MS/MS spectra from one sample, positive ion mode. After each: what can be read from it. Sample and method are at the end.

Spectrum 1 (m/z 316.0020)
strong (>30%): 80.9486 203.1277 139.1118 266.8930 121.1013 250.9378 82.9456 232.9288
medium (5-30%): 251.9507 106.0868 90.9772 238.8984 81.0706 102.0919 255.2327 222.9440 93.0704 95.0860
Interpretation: Small ions: 106.0868 C4H12NO2+, 102.0919 C5H12NO+, 95.0860 C7H11+, 93.0704 C7H9+, 81.0706 C6H9+. Retention 4.2 min.

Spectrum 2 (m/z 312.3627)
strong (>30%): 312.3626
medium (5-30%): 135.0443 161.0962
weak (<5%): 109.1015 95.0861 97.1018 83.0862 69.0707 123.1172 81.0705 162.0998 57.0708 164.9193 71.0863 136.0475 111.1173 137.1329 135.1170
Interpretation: Best ion formula, uncertain: C21H46N+. This spectrum alone may not be enough to confirm it. Retention 4.2 min.

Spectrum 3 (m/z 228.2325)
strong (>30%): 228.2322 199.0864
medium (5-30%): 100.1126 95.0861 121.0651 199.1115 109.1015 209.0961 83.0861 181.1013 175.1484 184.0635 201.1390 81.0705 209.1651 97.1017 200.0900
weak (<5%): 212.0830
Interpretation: Best ion formula, uncertain: C14H30NO+. This spectrum alone may not be enough to confirm it. Retention 4.2 min.

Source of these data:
Species: Mus musculus
Instrument: Q Exactive Plus
Sample: strain: Neuro-2a; treatment: imidacloprid; material: cells
Project: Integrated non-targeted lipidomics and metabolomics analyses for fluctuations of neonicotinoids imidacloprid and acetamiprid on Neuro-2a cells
Tags: imidacloprid, acetamiprid, Neuro-2a cells, lipidomics, metabolomics
